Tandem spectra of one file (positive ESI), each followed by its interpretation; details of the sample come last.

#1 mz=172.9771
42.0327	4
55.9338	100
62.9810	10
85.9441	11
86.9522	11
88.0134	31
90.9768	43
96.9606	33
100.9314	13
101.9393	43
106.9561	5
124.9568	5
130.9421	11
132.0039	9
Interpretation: Reads as inorganic or metal-containing ion. It comes off at 0.1 min.

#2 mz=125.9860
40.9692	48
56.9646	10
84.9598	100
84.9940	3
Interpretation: Reads as inorganic or metal-containing ion. It comes off at 0.1 min.

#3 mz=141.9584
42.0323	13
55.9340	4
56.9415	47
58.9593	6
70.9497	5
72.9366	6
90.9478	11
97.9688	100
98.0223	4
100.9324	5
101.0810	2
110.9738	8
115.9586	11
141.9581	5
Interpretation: Reads as inorganic or metal-containing ion. It comes off at 0.2 min.

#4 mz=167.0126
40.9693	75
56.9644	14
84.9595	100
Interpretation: Reads as inorganic or metal-containing ion. It comes off at 0.3 min.

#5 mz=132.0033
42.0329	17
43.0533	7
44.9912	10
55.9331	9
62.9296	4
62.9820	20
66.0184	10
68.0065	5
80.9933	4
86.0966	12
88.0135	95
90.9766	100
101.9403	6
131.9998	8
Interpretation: Likely salt cluster ion: C3H4NO2Na2+. A better scan would help confirm this. It comes off at 0.4 min.

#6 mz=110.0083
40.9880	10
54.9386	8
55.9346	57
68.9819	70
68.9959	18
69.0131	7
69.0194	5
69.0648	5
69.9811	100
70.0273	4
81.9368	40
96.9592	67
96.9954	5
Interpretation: Tentative composition CH4NO5+. A better scan would help confirm this. Much of the strong signal is not assigned to this ion. It comes off at 0.4 min.

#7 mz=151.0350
66.0185	52
67.0192	5
68.9816	54
69.0133	2
82.0129	3
110.0083	100	CH4NO5+ (C2H3N lost)
110.0604	2
Interpretation: Tentative composition C3H7N2O5+. This ion alone may not settle the call. It comes off at 0.4 min.

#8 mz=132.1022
41.0382	27	C3H5+ (C3H9NO2 lost)
43.0541	49	C3H7+ (C3H7NO2 lost)
44.0492	90	C2H6N+ (C4H8O2 lost)
45.0338	3
57.0570	7
58.0645	5	C3H8N+ (C3H6O2 lost)
69.0697	45	C5H9+ (CH5NO2 lost)
74.0237	2
86.0965	100	C5H12N+ (CH2O2 lost)
Interpretation: Tentatively Isoleucine, CCC(C)C(N)C(=O)O or a related isomer (C6H13NO2, [M+H]+). It comes off at 0.6 min.
Possible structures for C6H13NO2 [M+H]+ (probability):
- 66% Isoleucine, CCC(C)C(N)C(=O)O
- 16% Leucine, CC(C)CC(N)C(=O)O
- 18% other

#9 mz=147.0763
41.0379	31	C3H5+ (C2H6N2O3 lost)
42.0323	3
45.0328	4	C2H5O+ (C3H6N2O2 lost)
56.0490	100	C3H6N+ (C2H5NO3 lost)
56.0881	3
65.0382	3
66.0338	4
84.0440	23	C4H6NO+ (CH5NO2 lost)
Interpretation: Likely Glutamine, NC(=O)CCC(N)C(=O)O (C5H10N2O3, [M+H]+). It comes off at 0.7 min.
Possible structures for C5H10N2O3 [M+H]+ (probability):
- 88% Glutamine, NC(=O)CCC(N)C(=O)O
- 12% other

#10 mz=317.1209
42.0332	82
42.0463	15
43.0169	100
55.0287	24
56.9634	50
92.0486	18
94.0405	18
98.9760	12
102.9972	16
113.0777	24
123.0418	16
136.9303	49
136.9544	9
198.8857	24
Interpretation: Tentative composition C12H22NaO8+. A better scan would help confirm this. Much of the strong signal is not assigned to this ion. It comes off at 1.0 min.

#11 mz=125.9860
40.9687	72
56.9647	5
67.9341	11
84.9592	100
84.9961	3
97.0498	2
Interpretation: Reads as inorganic or metal-containing ion. It comes off at 1.1 min.

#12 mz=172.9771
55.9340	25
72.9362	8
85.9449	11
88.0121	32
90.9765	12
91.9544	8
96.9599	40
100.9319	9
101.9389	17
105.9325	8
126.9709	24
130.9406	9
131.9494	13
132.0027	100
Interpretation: Reads as inorganic or metal-containing ion. It comes off at 1.1 min.

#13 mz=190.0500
144.0447	100	C9H6NO+ (CH2O2 lost)
144.1037	3
162.0536	3
172.0390	35	C10H6NO2+ (H2O lost)
190.0500	60	C10H8NO3+ precursor
Interpretation: Likely Kynurenic acid, O=C(O)c1cc(=O)c2ccccc2[nH]1 (C10H7NO3, [M+H]+). It comes off at 1.3 min.
Possible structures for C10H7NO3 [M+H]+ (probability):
- 78% Kynurenic acid, O=C(O)c1cc(=O)c2ccccc2[nH]1
- 4% 8-hydroxy-2-quinolinecarboxylic acid, O=C(O)c1ccc2cccc(O)c2n1
- 18% other

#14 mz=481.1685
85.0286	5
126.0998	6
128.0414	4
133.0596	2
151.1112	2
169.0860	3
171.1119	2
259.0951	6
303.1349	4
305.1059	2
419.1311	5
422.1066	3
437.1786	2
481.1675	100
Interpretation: Precursor loses CO2 to 437.1786. Small ions: 85.0286 C4H5O2+. No formula scored well. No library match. It comes off at 1.3 min.

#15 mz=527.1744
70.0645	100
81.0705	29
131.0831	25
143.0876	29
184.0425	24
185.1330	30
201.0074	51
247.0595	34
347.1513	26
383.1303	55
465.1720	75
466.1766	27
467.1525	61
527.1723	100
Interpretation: Precursor loses C2H4O2 to 467.1525. Small ions: 81.0705 C6H9+, 70.0645 C4H8N+. No formula scored well. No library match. It comes off at 1.4 min.

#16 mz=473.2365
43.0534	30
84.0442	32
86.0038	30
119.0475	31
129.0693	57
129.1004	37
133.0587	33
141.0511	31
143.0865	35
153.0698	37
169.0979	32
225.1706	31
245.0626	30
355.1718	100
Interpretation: Small ions: 129.0693 C10H9+, 84.0442 C4H6NO+, 43.0534 C3H7+. No formula scored well. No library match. It comes off at 1.4 min.

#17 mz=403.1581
65.0384	46	C5H5+
81.8876	25
98.9740	96
103.0537	50	C8H7+
143.0833	100
145.0288	39	C9H5O2+
148.0504	76	C9H8O2+•
156.0761	50
164.9856	85
167.0782	38
171.8383	27
192.0788	37	C11H12O3+•
201.0518	88
275.0768	67	C11H15O8+ (C5H13NaO2 lost)
Interpretation: Tentative composition C16H28NaO10+. A better scan would help confirm this. It comes off at 1.4 min.

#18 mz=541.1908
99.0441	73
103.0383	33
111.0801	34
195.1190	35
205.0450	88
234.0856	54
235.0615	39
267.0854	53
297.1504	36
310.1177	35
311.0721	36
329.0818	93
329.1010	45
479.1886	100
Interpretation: Tentative composition C25H33O13+. This spectrum alone may not be enough to confirm it. It comes off at 1.4 min.

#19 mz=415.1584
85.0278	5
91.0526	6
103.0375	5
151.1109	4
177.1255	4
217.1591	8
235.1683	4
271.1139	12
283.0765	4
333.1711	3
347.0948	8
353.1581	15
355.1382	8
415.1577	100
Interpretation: Tentative composition C19H27O10+. This ion alone may not settle the call. It comes off at 1.4 min.

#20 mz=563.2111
357.1666	12
401.1555	3	C20H26NaO7+ (C6H10O5 lost)
519.2203	47	C25H36NaO10+ (CO2 lost)
519.2794	22
519.3616	1
520.2237	3
563.2104	100	C26H36NaO12+ precursor
Interpretation: Tentative composition C26H36NaO12+. A better scan would help confirm this. It comes off at 1.4 min.

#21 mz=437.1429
71.0492	97	C4H7O+
85.0258	100	C2H6NaO2+
85.0423	17
85.0736	85
91.0527	82
96.0874	28
105.0312	44	C5H6NaO+
197.1302	33
200.9866	27	C3H5O10+
258.0111	18
303.3331	31
368.9551	48
393.2029	77
419.2068	52
Interpretation: Tentative composition C19H26NaO10+. A better scan would help confirm this. It comes off at 1.5 min.
Possible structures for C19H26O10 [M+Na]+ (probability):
- 22% CC(O)(CC(=O)O)CC(=O)OCC1OC(OCc2ccccc2)C(O)C(O)C1O
- 78% other

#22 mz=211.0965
43.0164	14
55.0538	18	C4H7+ (C7H8O4 lost)
56.9645	34
56.9842	6
57.0332	100	C3H5O+ (C8H10O3 lost)
57.0878	4
65.0384	15	C5H5+ (C6H10O4 lost)
91.0529	33	C7H7+ (C4H8O4 lost)
107.0356	28
110.9743	14
123.0421	24
125.0227	15	C6H5O3+ (C5H10O lost)
140.0457	25	C7H8O3+•
165.0729	9
Interpretation: C11H15O4+; most likely C11H14O4 as [M+H]+. No structure assigned. It comes off at 1.5 min.
Possible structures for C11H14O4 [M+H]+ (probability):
- 19% Propiosyringone, CCC(=O)c1cc(OC)c(O)c(OC)c1
- 11% (2,3-dimethoxyphenyl) propanoate, CCC(=O)Oc1cccc(OC)c1OC
- 4% C=C(C=CC=CC)OC(=O)OCC1CO1
- 66% other

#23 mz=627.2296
197.1320	35	C15H17+
231.0511	13	C9H11O7+
257.1534	100	C17H21O2+
259.1689	35	C17H23O2+
269.1532	17	C18H21O2+
271.1686	49	C18H23O2+
285.1483	54	C18H21O3+
297.1467	20	C19H21O3+
303.1595	24	C18H23O4+
315.1577	49	C19H23O4+
333.1697	21	C19H25O5+
343.1553	31	C20H23O5+
361.1637	44	C20H25O6+
549.1947	23	C27H33O12+ (C2H6O3 lost)
Interpretation: Tentative composition C29H39O15+. A better scan would help confirm this. It comes off at 1.5 min.

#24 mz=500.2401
69.0699	16	C5H9+
81.0697	29	C6H9+
82.0520	49
95.0601	23	C5H7N2+
110.0708	100	C5H8N3+
112.0874	36	C5H10N3+
136.0503	18	C6H6N3O+
149.0225	24	C8H5O3+
156.0766	37	C6H10N3O2+
176.0101	12
177.0189	15	C9H5O4+
181.0494	28	C9H9O4+
209.0449	20	C10H9O5+
246.0875	13	C12H12N3O3+
Interpretation: C26H34N3O7+; most likely C26H33N3O7 as [M+H]+. No structure assigned. It comes off at 1.5 min.

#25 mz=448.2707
59.0721	9
81.0699	5	C6H9+
104.1064	11	C5H14NO+
113.0226	30	C5H5O3+
137.0586	5	C8H9O2+
139.0381	12	C7H7O3+
165.0541	24	C9H9O3+
193.0493	100	C10H9O4+
196.0729	7
224.0675	25	C11H12O5+•
252.0634	23	C12H12O6+•
252.1233	42	C13H18NO4+ (C12H20O2 lost)
253.0697	7
311.1362	12	C15H21NO6+•
Interpretation: Tentative composition C25H38NO6+. It comes off at 1.6 min.

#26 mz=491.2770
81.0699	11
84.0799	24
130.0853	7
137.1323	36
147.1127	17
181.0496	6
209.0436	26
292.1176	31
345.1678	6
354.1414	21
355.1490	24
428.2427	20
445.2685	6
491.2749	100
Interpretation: Precursor loses CH2O2 to 445.2685. Small ions: 137.1323 C10H17+, 84.0799 C5H10N+, 81.0699 C6H9+. Formula candidates: C26H39N2O7+ (97% of fragment height). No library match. It comes off at 1.6 min.

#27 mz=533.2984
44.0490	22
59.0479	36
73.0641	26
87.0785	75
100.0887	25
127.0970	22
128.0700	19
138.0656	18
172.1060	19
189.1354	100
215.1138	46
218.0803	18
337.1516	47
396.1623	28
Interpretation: Small ions: 127.0970 C5H11N4+, 59.0479 C3H7O+, 44.0490 C2H6N+. No formula scored well. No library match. It comes off at 1.6 min.

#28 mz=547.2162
114.0537	8
149.0616	6
163.0396	22	C9H7O3+
170.0145	5
175.0063	6
259.1360	6
297.1814	24	C18H26NaO2+
309.0817	6	C11H17O10+
320.1368	5
323.1647	9	C21H23O3+
341.1723	100
342.1742	9
385.1606	73	C20H26NaO6+ (C6H10O5 lost)
386.1638	7
Interpretation: Tentative composition C26H36NaO11+. A better scan would help confirm this. It comes off at 1.6 min.

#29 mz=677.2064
341.1727	2
385.1625	100
385.2614	2
429.1520	8
589.2257	5
633.2153	51	C29H38NaO14+ (CO2 lost)
634.2204	3
677.2047	66	C30H38NaO16+ precursor
Interpretation: Tentative composition C30H38NaO16+. It comes off at 1.6 min.

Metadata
Sample origin: Thapsia garganica
Preparation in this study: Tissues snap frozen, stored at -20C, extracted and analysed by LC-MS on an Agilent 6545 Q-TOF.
Dataset: Thapsia Chemical Defense
